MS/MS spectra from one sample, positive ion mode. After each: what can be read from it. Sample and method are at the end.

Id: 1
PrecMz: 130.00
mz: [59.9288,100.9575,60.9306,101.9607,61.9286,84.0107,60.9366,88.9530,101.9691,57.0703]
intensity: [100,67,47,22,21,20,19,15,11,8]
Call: Likely inorganic or metal-containing ion. RT = 15.4 min

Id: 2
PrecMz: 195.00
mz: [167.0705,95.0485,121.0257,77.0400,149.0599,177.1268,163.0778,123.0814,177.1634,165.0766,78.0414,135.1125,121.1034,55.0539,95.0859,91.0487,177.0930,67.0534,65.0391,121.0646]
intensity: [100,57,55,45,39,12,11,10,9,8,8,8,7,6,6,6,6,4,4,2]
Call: No formula scored well. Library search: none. RT = 15.4 min

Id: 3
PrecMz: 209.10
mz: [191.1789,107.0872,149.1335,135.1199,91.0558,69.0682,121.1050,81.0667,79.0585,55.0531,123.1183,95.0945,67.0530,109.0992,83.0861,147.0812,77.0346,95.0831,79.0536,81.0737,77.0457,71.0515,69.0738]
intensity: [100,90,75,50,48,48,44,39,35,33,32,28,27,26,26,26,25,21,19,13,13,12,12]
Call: Likely inorganic or metal-containing ion. A better scan would help confirm this. RT = 15.4 min

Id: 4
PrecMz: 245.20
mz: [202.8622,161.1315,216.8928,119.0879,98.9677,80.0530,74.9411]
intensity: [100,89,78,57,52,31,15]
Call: Likely inorganic or metal-containing ion. A better scan would help confirm this. The spectrum may be mixed. RT = 15.4 min

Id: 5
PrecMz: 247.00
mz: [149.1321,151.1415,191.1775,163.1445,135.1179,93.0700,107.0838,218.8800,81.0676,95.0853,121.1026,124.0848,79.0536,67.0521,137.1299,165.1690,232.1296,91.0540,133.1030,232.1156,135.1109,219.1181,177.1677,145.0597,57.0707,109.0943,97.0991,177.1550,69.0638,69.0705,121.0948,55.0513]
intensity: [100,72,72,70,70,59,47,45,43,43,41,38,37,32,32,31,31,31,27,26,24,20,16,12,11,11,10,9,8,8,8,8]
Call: Likely inorganic or metal-containing ion. A better scan would help confirm this. RT = 15.4 min

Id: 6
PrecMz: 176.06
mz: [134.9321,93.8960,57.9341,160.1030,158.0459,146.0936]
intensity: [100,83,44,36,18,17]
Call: Likely inorganic or metal-containing ion. A better scan would help confirm this. RT = 15.4 min

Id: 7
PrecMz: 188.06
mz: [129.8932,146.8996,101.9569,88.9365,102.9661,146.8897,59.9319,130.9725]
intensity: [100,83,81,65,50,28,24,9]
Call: Likely inorganic or metal-containing ion. RT = 15.4 min

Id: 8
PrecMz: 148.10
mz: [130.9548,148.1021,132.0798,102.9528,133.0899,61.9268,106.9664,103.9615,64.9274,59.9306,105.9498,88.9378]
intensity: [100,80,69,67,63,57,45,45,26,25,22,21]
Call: Likely inorganic or metal-containing ion. A better scan would help confirm this. RT = 15.4 min

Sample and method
Organism: Mus musculus
Acquired on: ABI Sciex 5600 TripleTOF
Genotype: wild type
Material: serum
Treatment: untreated control
Sample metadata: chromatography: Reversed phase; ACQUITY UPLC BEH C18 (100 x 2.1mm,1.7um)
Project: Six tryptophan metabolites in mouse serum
